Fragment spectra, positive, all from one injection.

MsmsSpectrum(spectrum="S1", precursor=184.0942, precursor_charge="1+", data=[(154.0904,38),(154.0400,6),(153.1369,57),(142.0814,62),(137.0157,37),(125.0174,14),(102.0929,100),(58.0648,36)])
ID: Composition C7H15NNaO3+; not identified further. A better scan would help confirm this. Some main peaks are unassigned, so the spectrum may be mixed. It comes off at 16.3 min.

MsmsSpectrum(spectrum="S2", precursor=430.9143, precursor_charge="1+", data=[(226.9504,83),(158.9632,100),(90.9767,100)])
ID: Reads as salt cluster ion (C6H6O12Na7+). Estimated probability 0.84. It comes off at 16.3 min.

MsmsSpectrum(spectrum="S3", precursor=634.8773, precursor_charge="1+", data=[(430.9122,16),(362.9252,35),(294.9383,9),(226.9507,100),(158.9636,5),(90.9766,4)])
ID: Likely inorganic or metal-containing ion. Estimated probability 0.80. It comes off at 16.4 min.

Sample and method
Source: Homo sapiens
Mass spectrometer: 6545 Q-TOF LC/MS
Dose: 12 uL injection
Dataset: Metabolomics Workbench ST001753 - GNPS Modifying Chromatography Conditions for Improved Unknown Feature Identification in Untargeted Metabolomics
